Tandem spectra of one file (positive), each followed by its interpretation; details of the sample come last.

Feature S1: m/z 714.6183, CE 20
[59.050, 100] C3H7O+;
[117.091, 60] C6H13O2+;
[115.076, 31] C6H11O2+;
[101.060, 31] C5H9O2+;
[148.984, 25];
[233.175, 24];
[133.086, 24];
[175.133, 23];
[551.500, 23];
[650.501, 21]
Assignment: Best ion formula, uncertain: C47H81NNaO2+. This ion alone may not settle the call. Confidence 0.66. Observed at 1106 s.

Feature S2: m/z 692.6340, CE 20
[59.050, 100] C3H7O+;
[73.029, 90] C3H5O2+;
[117.091, 64] C6H13O2+;
[277.216, 50] C18H29O2+;
[133.086, 48];
[177.112, 40];
[89.060, 38];
[87.045, 37] C4H7O2+;
[108.086, 30];
[233.176, 29]
Assignment: Best ion formula, uncertain: C47H82NO2+. Confidence 0.56. Observed at 1097 s.

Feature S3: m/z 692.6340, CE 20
[73.029, 100] C3H5O2+;
[59.050, 98] C3H7O+;
[117.091, 89] C6H13O2+;
[175.133, 69];
[87.045, 58] C4H7O2+;
[133.086, 51];
[89.060, 37];
[233.175, 37];
[615.884, 33];
[199.134, 28]
Assignment: Best ion formula, uncertain: C47H82NO2+. Confidence 0.56. Observed at 1101 s.

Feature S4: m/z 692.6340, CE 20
[59.050, 100] C3H7O+;
[73.029, 86] C3H5O2+;
[133.086, 73];
[87.045, 44] C4H7O2+;
[175.133, 38];
[89.060, 36];
[117.091, 35] C6H13O2+;
[277.216, 32] C18H29O2+;
[205.107, 30];
[233.174, 27]
Assignment: Best ion formula, uncertain: C47H82NO2+. Confidence 0.56. Observed at 1099 s.
Structure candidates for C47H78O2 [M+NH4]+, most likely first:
- 0.06 CCCCCC=CCC=CCC=CCCCCC(=O)OC1CCC2(C)C(=CCC3C2CCC2(C)C(C(C)CCC(CC)C(C)C)CCC32)C1
- 0.05 CCCCCC=CCC=CCC=CCC=CCCCC(=O)OC1CCC2(C)C(CCC3C2CCC2(C)C(C(C)CCCC(C)C)CCC32)C1
- 0.89 something else

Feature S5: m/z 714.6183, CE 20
[59.050, 100] C3H7O+;
[101.060, 66] C5H9O2+;
[117.091, 56] C6H13O2+;
[115.076, 51] C6H11O2+;
[175.133, 35];
[157.123, 29];
[283.262, 26] C18H35O2+;
[494.568, 25] C34H72N+;
[252.069, 23];
[87.044, 22] C4H7O2+
Assignment: Best ion formula, uncertain: C47H81NNaO2+. This ion alone may not settle the call. Confidence 0.67. Observed at 1098 s.

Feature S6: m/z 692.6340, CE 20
[59.050, 100] C3H7O+;
[117.091, 86] C6H13O2+;
[73.029, 74] C3H5O2+;
[89.060, 57];
[133.086, 55];
[277.218, 32] C18H29O2+;
[87.044, 30] C4H7O2+;
[551.497, 26];
[205.108, 25];
[115.157, 24]
Assignment: Best ion formula, uncertain: C47H82NO2+. This scan alone may not settle the call. Confidence 0.82. Observed at 1105 s.

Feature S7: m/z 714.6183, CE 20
[59.050, 100] C3H7O+;
[117.091, 77] C6H13O2+;
[101.060, 45] C5H9O2+;
[175.133, 44];
[283.265, 32] C18H35O2+;
[87.045, 29] C4H7O2+;
[115.076, 28] C6H11O2+;
[143.015, 27];
[434.151, 26];
[378.825, 24]
Assignment: Best ion formula, uncertain: C47H81NNaO2+. This ion alone may not settle the call. Confidence 0.80. Observed at 1104 s.

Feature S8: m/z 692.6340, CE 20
[59.050, 100] C3H7O+;
[73.029, 69] C3H5O2+;
[117.091, 46] C6H13O2+;
[133.086, 46];
[87.045, 38] C4H7O2+;
[89.060, 38];
[175.133, 31];
[205.107, 25];
[551.503, 24];
[275.202, 20] C18H27O2+
Assignment: Best ion formula, uncertain: C47H82NO2+. Confidence 0.56. Observed at 1103 s.

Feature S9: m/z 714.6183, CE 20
[59.050, 100] C3H7O+;
[117.091, 67] C6H13O2+;
[71.102, 62];
[101.060, 48] C5H9O2+;
[157.122, 38];
[551.505, 35];
[57.035, 27] C3H5O+;
[213.113, 27];
[106.950, 24];
[115.075, 24] C6H11O2+
Assignment: Best ion formula, uncertain: C47H81NNaO2+. This ion alone may not settle the call. Confidence 0.76. Observed at 1100 s.

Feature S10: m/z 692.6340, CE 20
[59.050, 100] C3H7O+;
[73.029, 77] C3H5O2+;
[117.091, 51] C6H13O2+;
[89.060, 43];
[133.086, 40];
[277.216, 36] C18H29O2+;
[115.087, 35];
[175.133, 33];
[551.503, 28];
[508.482, 26]
Assignment: Best ion formula, uncertain: C47H82NO2+. Likely class: Steroids and steroid derivatives. This scan alone may not settle the call. Confidence 0.85. Observed at 1107 s.

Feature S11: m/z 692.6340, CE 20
[59.050, 100] C3H7O+;
[73.029, 70] C3H5O2+;
[117.091, 62] C6H13O2+;
[133.086, 62];
[89.060, 46];
[87.045, 42] C4H7O2+;
[277.217, 39] C18H29O2+;
[177.112, 24];
[205.107, 21];
[175.134, 18]
Assignment: Best ion formula, uncertain: C47H82NO2+. Confidence 0.56. Observed at 1095 s.
Structure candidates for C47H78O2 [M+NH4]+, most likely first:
- 0.06 CCCCCC=CCC=CCC=CCCCCC(=O)OC1CCC2(C)C(=CCC3C2CCC2(C)C(C(C)CCC(CC)C(C)C)CCC32)C1
- 0.05 CCCCCC=CCC=CCC=CCC=CCCCC(=O)OC1CCC2(C)C(CCC3C2CCC2(C)C(C(C)CCCC(C)C)CCC32)C1
- 0.89 something else

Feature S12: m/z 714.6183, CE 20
[59.050, 100] C3H7O+;
[117.091, 49] C6H13O2+;
[175.133, 36];
[101.060, 35] C5H9O2+;
[441.318, 32];
[185.081, 24];
[233.175, 22];
[283.263, 22] C18H35O2+;
[484.273, 21];
[210.884, 20]
Assignment: Best ion formula, uncertain: C47H81NNaO2+. This ion alone may not settle the call. Confidence 0.63. Observed at 1109 s.

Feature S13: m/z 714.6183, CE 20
[59.050, 100] C3H7O+;
[117.091, 97] C6H13O2+;
[101.060, 52] C5H9O2+;
[441.321, 51];
[115.075, 39] C6H11O2+;
[199.133, 34];
[81.974, 31];
[60.059, 27];
[433.135, 26];
[93.007, 24]
Assignment: Best ion formula, uncertain: C47H81NNaO2+. This ion alone may not settle the call. Confidence 0.82. Observed at 1102 s.

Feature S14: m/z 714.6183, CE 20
[59.050, 100] C3H7O+;
[117.091, 83] C6H13O2+;
[233.176, 51];
[115.076, 38] C6H11O2+;
[101.060, 36] C5H9O2+;
[551.504, 34];
[175.133, 32];
[441.322, 31];
[101.097, 26] C6H13O+;
[283.263, 24] C18H35O2+
Assignment: Best ion formula, uncertain: C47H81NNaO2+. This ion alone may not settle the call. Confidence 0.69. Observed at 1108 s.

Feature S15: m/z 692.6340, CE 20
[71.104, 100];
[59.050, 48] C3H7O+;
[73.029, 37] C3H5O2+;
[117.091, 26] C6H13O2+;
[87.045, 17] C4H7O2+;
[89.060, 17];
[177.112, 12];
[115.075, 12] C6H11O2+;
[133.086, 11];
[175.132, 11]
Assignment: Best ion formula, uncertain: C47H82NO2+. Confidence 0.56. Observed at 1108 s.
Structure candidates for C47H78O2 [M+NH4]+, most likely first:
- 0.06 CCCCCC=CCC=CCC=CCCCCC(=O)OC1CCC2(C)C(=CCC3C2CCC2(C)C(C(C)CCC(CC)C(C)C)CCC32)C1
- 0.05 CCCCCC=CCC=CCC=CCC=CCCCC(=O)OC1CCC2(C)C(CCC3C2CCC2(C)C(C(C)CCCC(C)C)CCC32)C1
- 0.89 something else

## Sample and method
Source: Homo sapiens
Acquired on: Thermo Q Exactive Plus Orbitrap
Study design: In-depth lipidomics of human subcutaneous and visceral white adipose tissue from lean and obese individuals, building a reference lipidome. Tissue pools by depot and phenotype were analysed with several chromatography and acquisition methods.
Sample: clinical group: obese; material: adipose tissue; depot location: Subcutaneous
Dataset: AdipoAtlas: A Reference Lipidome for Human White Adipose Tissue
